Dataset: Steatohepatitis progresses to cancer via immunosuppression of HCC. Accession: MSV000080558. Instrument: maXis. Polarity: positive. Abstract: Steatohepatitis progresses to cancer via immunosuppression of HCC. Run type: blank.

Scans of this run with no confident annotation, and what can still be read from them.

{"id": "F1", "rtSeconds": 561, "pepmass": 798.5475, "mzs": [798.5419,796.5386,796.4913,795.4541,795.3576,741.1924,640.6346,630.6862,585.8121,548.3832,544.3036,540.5350,539.5244,538.5173,538.4383,537.5175,536.5049,529.1384,521.3120,520.5060,517.7465,502.2224,480.2640,414.2770,326.3079,318.3065,313.2677,312.2914,308.2980,300.2878,294.2798,284.2924,197.9792,184.0763,126.0182,80.9515], "intensities": [177,57,39,35,31,43,69,42,32,29,29,68,569,999,44,79,266,33,44,35,38,29,37,29,189,35,29,63,104,30,82,33,28,56,42,48], "ann": ["","","","","","","","","","","","C34H70NO3+","","C34H68NO3+","","","C34H66NO3+","","C22H50O11P+","","","","","","C20H40NO2+","","","C19H38NO2+","","","C19H36NO+","","","C12H10NO+","C5H4NO3+",""]}
Assignment: Likely the lipid PI-Cer 34:0;O3 (C40H80NO12P, [M+H]+). Estimated probability 0.71.

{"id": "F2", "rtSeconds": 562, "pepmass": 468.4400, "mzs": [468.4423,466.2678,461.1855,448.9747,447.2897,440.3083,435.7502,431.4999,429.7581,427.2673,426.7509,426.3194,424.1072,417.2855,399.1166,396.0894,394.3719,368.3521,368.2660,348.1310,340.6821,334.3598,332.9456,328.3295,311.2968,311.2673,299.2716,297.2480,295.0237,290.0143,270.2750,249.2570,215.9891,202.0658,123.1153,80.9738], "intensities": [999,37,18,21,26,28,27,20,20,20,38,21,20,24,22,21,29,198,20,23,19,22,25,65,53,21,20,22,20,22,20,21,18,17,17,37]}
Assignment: Tentative composition C29H58NO3+.

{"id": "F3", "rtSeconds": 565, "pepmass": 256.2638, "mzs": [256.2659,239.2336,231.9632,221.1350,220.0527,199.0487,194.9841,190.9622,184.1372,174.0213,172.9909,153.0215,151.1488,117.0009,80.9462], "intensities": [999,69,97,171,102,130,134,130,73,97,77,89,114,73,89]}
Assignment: Tentative composition C16H34NO+. This scan alone may not settle the call.

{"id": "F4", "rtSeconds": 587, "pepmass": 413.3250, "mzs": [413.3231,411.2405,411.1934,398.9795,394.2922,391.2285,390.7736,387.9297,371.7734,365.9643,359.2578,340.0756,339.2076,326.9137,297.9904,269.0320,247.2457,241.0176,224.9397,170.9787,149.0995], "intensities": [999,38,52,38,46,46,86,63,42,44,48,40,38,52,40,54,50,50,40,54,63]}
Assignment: Tentative composition C22H46NaO5+. Another ion of the same compound would help confirm this.

{"id": "F5", "rtSeconds": 603, "pepmass": 798.5480, "mzs": [798.5400,796.3805,796.2235,795.5092,735.9759,640.6145,636.5176,622.6198,549.4931,540.5362,539.5215,538.6313,538.5213,537.5125,536.4991,520.5444,520.4924,448.0713,402.8038,389.3643,378.0440,326.2877,318.2969,308.2904,307.2717,300.2904,300.1442,267.2883,265.2624,264.2699,255.2967,240.8779,185.0927,184.0726,166.0814,120.9638], "intensities": [117,64,48,142,62,101,62,53,67,61,382,48,999,128,132,55,76,53,62,70,55,47,50,145,53,67,47,84,59,120,50,58,51,101,55,47], "ann": ["C40H81NO12P+ (precursor)","","","","","","","","C35H65O4+","C34H70NO3+","C38H67O+","","C34H68NO3+","","","C35H70NO+","C37H62N+","","","C23H49O4+","","","C18H40NO3+","","","C18H38NO2+","C14H22NO6+","","","C18H34N+","","","C6H18O4P+","C5H15NO4P+","",""]}
Assignment: Likely the lipid PI-Cer 34:0;O3 (C40H80NO12P, [M+H]+). Estimated probability 0.74.

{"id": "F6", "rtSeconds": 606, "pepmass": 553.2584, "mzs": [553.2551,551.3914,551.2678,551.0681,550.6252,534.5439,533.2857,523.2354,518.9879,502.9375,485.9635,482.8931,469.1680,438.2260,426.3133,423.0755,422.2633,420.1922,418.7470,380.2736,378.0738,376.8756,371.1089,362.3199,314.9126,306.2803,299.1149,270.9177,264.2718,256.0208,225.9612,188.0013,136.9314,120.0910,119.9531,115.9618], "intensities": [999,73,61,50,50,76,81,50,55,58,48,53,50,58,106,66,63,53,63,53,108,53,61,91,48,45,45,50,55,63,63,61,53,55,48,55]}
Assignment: Tentative composition C33H38NaO6+. Another ion of the same compound would help confirm this.

{"id": "F7", "rtSeconds": 610, "pepmass": 566.5491, "mzs": [566.5502,562.1110,560.4546,549.5460,526.1719,453.0178,423.2800,381.2795,364.1872,340.3594,337.0103,326.0933,323.3092,310.3185,302.2964,301.2962,301.2085,300.2882,298.1303,289.1652,285.1716,284.2957,283.2843,283.2478,282.2796,281.2380,271.1613,270.2784,258.0423,252.2695,247.9345,240.0343,207.9582,193.1638,168.0117,135.1156], "intensities": [999,30,45,40,33,26,30,39,29,24,25,33,25,24,40,106,26,460,33,33,43,45,81,38,360,21,40,44,35,58,30,30,29,44,23,33], "ann": ["C36H72NO3+ (precursor)","","","","","","","","","C22H46NO+","","","","","","","","C18H38NO2+","","","","C18H38NO+","","","C18H36NO+","","","C17H36NO+","","C17H34N+","","","","","","C10H15+"]}
Assignment: Tentative composition C36H72NO3+. Estimated probability 0.57.
Candidates for C36H71NO3 [M+H]+, with the chance of each: CCCCCCCCCCCCCCCCCC(=O)NCCCCCCCCCCCCCCCCCC(=O)O (20%) | something else (80%)

{"id": "F8", "rtSeconds": 623, "pepmass": 540.5362, "mzs": [540.5369,538.4742,537.5322,537.3254,512.2124,511.9018,497.2731,487.7189,474.4976,458.1080,415.8249,411.2848,391.2595,390.2773,371.8268,325.2007,310.3082,301.2978,300.2904,299.3087,299.2549,285.3002,284.2973,282.2820,270.2804,264.2516,263.2355,257.2573,252.2675,240.2718,138.1131,109.1002,99.1146,99.0765,83.0832,81.0691], "intensities": [999,17,17,16,11,12,22,13,10,11,13,20,9,22,10,9,13,56,273,11,10,26,40,157,35,25,9,9,15,8,9,10,12,8,24,11], "ann": ["C34H70NO3+ (precursor)","","","","","","","","","","","","","","","","C20H40NO+","","C18H38NO2+","","","","C18H38NO+","","C17H36NO+","","","","C17H34N+","","","","","","","C6H9+"]}
Assignment: Tentative composition C34H70NO3+. This scan alone may not settle the call. Estimated probability 0.85.
